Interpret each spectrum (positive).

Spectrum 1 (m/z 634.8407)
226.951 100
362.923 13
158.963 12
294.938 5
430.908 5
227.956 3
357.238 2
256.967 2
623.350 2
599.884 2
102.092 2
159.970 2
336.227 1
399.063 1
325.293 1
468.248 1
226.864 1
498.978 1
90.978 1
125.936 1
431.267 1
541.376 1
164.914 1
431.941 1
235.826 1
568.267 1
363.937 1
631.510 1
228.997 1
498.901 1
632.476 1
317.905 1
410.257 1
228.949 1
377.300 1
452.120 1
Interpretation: Reads as inorganic or metal-containing ion. Retention 689 s.

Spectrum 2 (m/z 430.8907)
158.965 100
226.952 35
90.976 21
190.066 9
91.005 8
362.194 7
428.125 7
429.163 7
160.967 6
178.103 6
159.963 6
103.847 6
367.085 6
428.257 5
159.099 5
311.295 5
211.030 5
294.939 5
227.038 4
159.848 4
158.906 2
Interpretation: Reads as inorganic or metal-containing ion. Retention 594 s.

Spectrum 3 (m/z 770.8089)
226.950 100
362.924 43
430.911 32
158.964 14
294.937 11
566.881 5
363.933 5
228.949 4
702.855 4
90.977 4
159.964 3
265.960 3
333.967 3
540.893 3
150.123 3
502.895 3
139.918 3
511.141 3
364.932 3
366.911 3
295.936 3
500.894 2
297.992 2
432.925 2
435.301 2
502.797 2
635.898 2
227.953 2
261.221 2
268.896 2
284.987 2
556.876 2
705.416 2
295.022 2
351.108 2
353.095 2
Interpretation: Reads as salt cluster ion (C9H11O22PNa10K+). Retention 657 s.

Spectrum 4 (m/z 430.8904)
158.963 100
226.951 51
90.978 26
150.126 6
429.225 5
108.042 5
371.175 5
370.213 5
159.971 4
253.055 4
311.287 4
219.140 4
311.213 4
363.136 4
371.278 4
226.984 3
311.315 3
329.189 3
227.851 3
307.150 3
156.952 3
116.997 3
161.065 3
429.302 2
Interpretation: Reads as salt cluster ion (C3H6O11S2F3Na4+). Retention 726 s.

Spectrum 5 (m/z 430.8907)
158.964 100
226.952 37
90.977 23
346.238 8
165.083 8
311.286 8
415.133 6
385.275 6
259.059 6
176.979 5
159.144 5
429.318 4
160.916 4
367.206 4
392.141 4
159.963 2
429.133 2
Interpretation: Reads as inorganic or metal-containing ion. Retention 628 s.

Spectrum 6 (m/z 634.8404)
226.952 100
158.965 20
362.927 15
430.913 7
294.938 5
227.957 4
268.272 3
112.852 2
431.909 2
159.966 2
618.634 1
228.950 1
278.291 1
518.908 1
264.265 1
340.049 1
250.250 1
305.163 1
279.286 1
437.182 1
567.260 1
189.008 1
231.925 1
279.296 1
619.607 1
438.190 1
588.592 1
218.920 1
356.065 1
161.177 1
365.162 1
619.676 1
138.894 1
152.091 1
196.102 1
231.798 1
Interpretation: Reads as inorganic or metal-containing ion. Retention 720 s.

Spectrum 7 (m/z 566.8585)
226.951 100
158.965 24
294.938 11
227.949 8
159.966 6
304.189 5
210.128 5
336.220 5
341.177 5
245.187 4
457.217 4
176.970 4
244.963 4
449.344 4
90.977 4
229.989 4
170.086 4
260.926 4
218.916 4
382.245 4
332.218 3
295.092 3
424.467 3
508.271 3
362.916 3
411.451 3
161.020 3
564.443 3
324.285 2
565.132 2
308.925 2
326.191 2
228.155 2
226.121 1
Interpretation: Reads as inorganic or metal-containing ion. Retention 578 s.

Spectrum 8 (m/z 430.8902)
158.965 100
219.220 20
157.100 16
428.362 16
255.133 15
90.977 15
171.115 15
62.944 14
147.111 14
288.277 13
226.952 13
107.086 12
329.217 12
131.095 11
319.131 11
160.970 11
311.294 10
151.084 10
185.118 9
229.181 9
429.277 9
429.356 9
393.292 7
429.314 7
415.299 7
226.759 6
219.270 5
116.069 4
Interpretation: Reads as inorganic or metal-containing ion. This scan alone may not settle the call. Retention 562 s.

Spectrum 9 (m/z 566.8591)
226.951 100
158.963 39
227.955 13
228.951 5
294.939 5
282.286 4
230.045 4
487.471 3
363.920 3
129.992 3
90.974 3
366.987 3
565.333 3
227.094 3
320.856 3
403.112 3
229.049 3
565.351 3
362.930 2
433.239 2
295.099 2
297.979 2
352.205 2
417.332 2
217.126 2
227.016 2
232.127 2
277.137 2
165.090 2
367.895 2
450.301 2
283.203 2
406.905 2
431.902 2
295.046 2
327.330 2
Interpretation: Reads as inorganic or metal-containing ion. Retention 640 s.

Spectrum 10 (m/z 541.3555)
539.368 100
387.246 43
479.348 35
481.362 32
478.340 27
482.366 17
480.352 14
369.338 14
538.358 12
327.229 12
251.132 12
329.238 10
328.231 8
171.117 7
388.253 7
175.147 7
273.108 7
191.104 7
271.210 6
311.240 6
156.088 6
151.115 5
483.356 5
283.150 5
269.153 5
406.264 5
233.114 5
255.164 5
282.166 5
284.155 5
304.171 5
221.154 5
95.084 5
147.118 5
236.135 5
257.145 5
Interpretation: Ion formula probably C26H54O9P+. This scan alone may not settle the call. Retention 450 s.
Annotated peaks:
95.084 C7H11+
171.117 C13H15+
175.147 C13H19+
221.154 C14H21O2+
233.114 C14H17O3+
327.229 C15H36O5P+
369.338 C23H45O3+ (C3H9O6P lost)
387.246 C17H40O7P+ (C9H14O2 lost)
479.348 C25H52O6P+ (CH2O3 lost)

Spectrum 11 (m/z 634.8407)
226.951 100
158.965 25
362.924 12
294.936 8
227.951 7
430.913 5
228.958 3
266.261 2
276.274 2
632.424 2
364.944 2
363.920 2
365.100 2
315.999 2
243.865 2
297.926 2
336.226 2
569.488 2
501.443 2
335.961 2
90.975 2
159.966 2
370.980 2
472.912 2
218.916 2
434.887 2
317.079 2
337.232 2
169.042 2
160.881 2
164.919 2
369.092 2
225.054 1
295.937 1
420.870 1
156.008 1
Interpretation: Reads as inorganic or metal-containing ion. Retention 654 s.

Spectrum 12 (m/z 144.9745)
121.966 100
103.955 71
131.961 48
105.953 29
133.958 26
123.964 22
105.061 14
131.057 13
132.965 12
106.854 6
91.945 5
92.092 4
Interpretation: Reads as inorganic or metal-containing ion. Retention 609 s.

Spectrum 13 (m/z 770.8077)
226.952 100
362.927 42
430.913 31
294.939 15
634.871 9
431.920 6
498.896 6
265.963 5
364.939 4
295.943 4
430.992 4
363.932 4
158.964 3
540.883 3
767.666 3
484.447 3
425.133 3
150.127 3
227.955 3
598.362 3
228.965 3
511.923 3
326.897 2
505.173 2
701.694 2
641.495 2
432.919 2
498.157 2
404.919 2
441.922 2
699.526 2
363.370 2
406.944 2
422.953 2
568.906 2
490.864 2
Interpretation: Reads as salt cluster ion (C9H11O22PNa10K+). Retention 688 s.

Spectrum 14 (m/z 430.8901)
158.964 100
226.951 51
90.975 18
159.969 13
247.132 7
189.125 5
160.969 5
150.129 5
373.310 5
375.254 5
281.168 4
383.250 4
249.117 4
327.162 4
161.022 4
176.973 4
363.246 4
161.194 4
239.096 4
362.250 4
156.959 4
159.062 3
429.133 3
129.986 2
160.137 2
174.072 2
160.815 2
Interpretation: Reads as inorganic or metal-containing ion. Retention 695 s.

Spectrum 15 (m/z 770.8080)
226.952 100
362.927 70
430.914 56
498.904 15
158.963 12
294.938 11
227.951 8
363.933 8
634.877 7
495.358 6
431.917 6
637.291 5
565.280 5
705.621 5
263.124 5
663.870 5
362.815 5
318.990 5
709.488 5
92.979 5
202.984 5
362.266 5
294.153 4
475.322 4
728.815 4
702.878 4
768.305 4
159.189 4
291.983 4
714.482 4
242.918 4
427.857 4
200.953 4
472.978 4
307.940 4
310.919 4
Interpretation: Reads as salt cluster ion (C9H11O22PNa10K+). Retention 624 s.

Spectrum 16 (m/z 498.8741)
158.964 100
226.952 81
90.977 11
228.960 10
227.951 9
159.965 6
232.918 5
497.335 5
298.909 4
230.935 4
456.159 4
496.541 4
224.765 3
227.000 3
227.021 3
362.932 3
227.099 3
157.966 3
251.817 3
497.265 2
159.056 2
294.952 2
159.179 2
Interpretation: Reads as inorganic or metal-containing ion. Retention 717 s.

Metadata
Organism listed for the study: Scleractinia
Acquired on: maXis
Preparation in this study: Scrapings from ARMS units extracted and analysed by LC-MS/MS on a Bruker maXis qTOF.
This injection: material: ARMS unit scrapings; method: maXis qTOF LC-MS; setting: coral reef with pH gradient, Papua New Guinea
Data set: Papua New Guinea pH gradient ARMS
Tags: marine, coral, ARMS
Accession: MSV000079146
